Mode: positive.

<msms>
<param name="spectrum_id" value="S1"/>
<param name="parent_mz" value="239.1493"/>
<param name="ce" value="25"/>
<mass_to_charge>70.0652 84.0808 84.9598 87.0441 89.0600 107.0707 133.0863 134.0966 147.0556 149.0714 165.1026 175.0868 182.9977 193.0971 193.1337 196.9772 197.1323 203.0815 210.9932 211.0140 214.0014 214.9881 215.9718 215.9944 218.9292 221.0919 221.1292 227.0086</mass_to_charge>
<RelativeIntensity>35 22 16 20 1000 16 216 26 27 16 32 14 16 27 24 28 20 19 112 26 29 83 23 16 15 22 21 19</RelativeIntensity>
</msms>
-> Fragment formulas: 133.0863 C6H13O3+, 89.0600 C4H9O2+. Tentatively pentaethylene glycol, OCCOCCOCCOCCOCCO (C10H22O6, [M+H]+). Likely class: Organooxygen compounds.
Chance of each structure for C10H22O6 [M+H]+: pentaethylene glycol, OCCOCCOCCOCCOCCO (0.54); something else (0.46)

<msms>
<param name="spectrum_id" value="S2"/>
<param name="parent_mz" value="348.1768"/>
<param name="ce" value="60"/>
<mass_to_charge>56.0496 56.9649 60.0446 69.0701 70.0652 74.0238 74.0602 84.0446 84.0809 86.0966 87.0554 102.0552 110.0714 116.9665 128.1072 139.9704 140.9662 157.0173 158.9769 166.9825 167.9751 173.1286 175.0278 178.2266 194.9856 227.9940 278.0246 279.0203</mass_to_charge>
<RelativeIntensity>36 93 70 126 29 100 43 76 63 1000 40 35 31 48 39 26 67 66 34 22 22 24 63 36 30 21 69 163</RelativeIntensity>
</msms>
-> Likely formula C14H25N3O7 ([M+H]+, ion C14H26N3O7+). A better scan would help confirm this.
Chance of each structure for C14H25N3O7 [M+H]+: Leu-Ser-Glu, CC(C)CC(N)C(=O)NC(CO)C(=O)NC(CCC(=O)O)C(=O)O (0.12); Ser-Ile-Glu, CCC(C)C(NC(=O)C(N)CO)C(=O)NC(CCC(=O)O)C(=O)O (0.11); Leu-Asp-Thr, CC(C)CC(N)C(=O)NC(CC(=O)O)C(=O)NC(C(=O)O)C(C)O (0.09); Ile-Asp-Thr, CCC(C)C(N)C(=O)NC(CC(=O)O)C(=O)NC(C(=O)O)C(C)O (0.09); Ser-Leu-Glu, CC(C)CC(NC(=O)C(N)CO)C(=O)NC(CCC(=O)O)C(=O)O (0.06); something else (0.53)

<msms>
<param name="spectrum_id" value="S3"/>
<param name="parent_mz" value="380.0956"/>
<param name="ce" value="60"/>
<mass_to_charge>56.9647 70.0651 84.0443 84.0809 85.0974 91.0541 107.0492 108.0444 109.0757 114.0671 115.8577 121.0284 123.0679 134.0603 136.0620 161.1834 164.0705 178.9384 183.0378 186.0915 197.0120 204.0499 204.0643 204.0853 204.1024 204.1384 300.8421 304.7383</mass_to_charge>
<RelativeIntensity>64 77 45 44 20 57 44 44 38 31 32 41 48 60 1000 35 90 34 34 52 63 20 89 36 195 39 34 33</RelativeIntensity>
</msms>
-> Ion formula probably C15H19NNaO9+. Another ion of the same compound would help confirm this. Some main peaks are unassigned, so the spectrum may be mixed.

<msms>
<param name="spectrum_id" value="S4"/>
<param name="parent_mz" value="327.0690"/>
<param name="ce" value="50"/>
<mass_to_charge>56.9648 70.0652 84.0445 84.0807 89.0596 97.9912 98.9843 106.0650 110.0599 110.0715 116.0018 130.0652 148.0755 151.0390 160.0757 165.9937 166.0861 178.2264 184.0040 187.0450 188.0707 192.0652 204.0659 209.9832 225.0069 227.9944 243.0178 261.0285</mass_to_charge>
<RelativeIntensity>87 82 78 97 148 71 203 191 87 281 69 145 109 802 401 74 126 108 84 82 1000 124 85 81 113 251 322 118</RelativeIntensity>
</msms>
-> Reads as calcium adduct ion (CaC12H19N2O4S+).

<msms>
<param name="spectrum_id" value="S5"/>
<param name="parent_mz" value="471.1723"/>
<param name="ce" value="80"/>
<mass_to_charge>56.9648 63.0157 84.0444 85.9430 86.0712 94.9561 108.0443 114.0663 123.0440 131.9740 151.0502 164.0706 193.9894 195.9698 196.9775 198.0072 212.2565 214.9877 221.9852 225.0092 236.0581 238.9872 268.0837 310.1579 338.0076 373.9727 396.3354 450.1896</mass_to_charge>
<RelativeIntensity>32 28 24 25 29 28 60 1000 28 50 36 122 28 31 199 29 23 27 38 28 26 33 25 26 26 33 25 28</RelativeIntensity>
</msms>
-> Fragments with one fitting formula: 114.0663 C4H8N3O+, 108.0443 C6H6NO+.

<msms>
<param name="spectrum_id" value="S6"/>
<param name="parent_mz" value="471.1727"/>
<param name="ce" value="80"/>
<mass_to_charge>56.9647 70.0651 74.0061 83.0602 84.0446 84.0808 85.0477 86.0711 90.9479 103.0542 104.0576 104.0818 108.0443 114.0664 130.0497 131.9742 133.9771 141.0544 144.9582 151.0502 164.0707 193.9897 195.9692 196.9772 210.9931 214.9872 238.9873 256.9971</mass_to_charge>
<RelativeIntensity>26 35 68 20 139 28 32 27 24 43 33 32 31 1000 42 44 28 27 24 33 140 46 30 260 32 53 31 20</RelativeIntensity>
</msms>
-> Fragments with one fitting formula: 114.0664 C4H8N3O+, 84.0446 C4H6NO+.

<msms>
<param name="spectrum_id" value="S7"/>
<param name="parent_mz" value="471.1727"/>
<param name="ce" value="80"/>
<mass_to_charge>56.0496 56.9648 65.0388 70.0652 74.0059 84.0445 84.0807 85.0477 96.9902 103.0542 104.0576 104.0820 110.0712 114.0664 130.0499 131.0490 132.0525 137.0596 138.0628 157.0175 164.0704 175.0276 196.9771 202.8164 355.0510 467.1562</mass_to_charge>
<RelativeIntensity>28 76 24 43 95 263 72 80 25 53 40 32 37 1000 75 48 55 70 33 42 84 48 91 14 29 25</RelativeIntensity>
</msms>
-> Fragments with one fitting formula: 130.0499 C5H8NO3+, 114.0664 C4H8N3O+, 84.0445 C4H6NO+. Possible markers: 84.0445 (glutamate or glutamine fragment).

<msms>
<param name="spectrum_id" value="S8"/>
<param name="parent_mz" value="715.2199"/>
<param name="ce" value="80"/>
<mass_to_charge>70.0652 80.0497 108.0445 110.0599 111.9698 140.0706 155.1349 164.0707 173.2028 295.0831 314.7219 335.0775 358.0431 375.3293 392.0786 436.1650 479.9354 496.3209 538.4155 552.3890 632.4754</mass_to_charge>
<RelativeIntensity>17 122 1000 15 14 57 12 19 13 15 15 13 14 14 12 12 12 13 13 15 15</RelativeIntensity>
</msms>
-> Ion formula probably C30H39N2O18+. Another ion of the same compound would help confirm this.

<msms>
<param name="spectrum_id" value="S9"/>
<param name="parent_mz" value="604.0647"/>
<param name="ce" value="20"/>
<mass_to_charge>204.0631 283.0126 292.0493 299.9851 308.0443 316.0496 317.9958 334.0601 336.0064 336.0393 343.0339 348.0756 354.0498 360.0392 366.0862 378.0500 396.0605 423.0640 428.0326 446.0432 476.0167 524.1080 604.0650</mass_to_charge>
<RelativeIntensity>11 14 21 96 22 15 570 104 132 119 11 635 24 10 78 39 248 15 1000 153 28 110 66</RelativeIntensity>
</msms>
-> Neutral losses: SO3 to 524.1080, C6H8O6 to 428.0326.

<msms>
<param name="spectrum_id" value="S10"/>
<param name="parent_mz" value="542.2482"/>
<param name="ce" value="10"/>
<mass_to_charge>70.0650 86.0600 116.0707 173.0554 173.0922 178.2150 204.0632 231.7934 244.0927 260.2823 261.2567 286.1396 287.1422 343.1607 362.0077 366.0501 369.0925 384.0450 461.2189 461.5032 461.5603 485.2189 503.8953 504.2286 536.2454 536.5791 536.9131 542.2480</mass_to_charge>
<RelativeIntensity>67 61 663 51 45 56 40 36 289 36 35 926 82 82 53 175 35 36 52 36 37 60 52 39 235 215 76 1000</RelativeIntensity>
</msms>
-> Fragments with one fitting formula: 116.0707 C5H10NO2+, 86.0600 C4H8NO+, 70.0650 C4H8N+. Ranked ion formulas (unconfirmed): C26H37N3NaO8+, score 0.13.

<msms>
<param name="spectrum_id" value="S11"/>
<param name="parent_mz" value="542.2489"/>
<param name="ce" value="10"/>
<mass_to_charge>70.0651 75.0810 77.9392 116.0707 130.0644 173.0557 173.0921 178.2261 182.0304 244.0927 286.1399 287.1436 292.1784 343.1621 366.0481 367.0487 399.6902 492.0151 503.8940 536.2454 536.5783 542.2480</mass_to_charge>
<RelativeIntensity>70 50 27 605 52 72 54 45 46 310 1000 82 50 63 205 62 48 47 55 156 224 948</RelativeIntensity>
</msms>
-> Fragments with one fitting formula: 173.0557 C6H9N2O4+, 116.0707 C5H10NO2+, 70.0651 C4H8N+.

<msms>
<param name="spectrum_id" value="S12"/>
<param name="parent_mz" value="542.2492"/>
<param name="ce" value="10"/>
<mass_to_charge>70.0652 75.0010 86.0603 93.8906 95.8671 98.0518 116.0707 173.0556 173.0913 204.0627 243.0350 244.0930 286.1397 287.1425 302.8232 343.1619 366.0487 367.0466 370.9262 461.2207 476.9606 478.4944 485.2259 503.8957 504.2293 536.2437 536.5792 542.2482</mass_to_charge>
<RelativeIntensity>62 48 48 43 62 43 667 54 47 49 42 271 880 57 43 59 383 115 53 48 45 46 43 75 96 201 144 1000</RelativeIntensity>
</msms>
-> Fragments with one fitting formula: 173.0556 C6H9N2O4+, 116.0707 C5H10NO2+, 70.0652 C4H8N+.

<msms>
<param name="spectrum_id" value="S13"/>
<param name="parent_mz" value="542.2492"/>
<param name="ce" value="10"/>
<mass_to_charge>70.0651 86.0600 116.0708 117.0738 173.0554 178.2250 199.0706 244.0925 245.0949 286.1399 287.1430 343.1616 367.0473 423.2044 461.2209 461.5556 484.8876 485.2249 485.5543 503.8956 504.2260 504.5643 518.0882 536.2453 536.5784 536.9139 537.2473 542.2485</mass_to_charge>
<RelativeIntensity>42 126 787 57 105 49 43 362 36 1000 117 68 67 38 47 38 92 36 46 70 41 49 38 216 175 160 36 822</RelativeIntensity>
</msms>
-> Fragments with one fitting formula: 116.0708 C5H10NO2+, 86.0600 C4H8NO+.

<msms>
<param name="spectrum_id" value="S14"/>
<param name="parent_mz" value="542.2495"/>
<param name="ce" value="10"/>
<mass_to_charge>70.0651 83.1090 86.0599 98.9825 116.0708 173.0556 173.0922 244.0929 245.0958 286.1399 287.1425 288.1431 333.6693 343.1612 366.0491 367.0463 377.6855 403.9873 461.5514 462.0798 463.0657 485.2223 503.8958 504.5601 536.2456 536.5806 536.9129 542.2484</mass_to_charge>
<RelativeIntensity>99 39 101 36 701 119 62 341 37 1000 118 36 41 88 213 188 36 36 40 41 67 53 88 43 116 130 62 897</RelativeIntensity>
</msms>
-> Fragments with one fitting formula: 173.0556 C6H9N2O4+, 116.0708 C5H10NO2+, 86.0599 C4H8NO+.

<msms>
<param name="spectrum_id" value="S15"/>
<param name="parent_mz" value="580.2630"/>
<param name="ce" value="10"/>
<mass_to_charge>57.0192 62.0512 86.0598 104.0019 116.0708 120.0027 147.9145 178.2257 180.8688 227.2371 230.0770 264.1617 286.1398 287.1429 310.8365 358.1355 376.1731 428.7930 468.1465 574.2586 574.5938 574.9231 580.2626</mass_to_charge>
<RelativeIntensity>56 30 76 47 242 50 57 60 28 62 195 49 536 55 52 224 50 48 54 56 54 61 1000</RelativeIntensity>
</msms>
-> Fragments with one fitting formula: 116.0708 C5H10NO2+, 86.0598 C4H8NO+.

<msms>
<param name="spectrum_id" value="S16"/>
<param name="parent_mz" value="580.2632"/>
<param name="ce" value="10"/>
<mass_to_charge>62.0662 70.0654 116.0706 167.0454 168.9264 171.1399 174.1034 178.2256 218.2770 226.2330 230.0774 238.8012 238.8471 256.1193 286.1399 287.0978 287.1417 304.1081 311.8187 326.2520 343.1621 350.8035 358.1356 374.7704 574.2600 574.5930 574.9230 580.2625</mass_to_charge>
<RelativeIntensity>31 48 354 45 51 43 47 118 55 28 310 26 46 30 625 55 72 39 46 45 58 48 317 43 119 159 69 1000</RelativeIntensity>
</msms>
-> Fragments with one fitting formula: 116.0706 C5H10NO2+, 70.0654 C4H8N+. Ranked ion formulas (unconfirmed): C29H39N3NaO8+, score 0.09.

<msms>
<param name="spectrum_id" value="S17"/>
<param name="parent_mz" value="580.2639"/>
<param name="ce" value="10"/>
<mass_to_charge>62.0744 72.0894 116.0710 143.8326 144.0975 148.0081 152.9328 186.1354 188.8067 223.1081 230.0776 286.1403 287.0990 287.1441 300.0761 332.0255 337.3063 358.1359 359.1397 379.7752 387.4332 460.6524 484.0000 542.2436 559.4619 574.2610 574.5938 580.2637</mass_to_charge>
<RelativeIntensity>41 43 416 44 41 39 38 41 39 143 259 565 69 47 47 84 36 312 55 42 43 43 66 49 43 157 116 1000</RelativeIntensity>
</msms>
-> Fragments with one fitting formula: 116.0710 C5H10NO2+. Ranked ion formulas (unconfirmed): C29H39N3NaO8+, score 0.13.

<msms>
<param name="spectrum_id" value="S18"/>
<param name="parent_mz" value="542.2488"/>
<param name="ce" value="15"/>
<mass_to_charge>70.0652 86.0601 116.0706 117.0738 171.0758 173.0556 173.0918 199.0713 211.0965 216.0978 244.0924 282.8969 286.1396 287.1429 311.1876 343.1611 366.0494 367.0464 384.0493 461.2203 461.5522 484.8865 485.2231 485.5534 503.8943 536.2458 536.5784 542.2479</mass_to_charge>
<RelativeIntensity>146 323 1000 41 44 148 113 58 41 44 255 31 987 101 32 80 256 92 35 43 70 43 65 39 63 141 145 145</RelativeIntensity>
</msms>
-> Fragments with one fitting formula: 173.0556 C6H9N2O4+, 116.0706 C5H10NO2+, 86.0601 C4H8NO+.

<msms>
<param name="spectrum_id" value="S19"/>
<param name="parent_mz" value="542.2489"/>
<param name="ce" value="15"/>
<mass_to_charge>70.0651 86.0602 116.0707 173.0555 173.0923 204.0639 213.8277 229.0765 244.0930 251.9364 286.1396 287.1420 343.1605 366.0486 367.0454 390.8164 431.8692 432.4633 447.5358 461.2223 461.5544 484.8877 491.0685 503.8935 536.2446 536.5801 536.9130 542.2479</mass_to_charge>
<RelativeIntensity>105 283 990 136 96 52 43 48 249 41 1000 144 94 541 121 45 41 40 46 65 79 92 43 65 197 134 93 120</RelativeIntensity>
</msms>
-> Fragments with one fitting formula: 173.0555 C6H9N2O4+, 116.0707 C5H10NO2+, 86.0602 C4H8NO+.

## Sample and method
Organism listed for the study: Homo sapiens
Title: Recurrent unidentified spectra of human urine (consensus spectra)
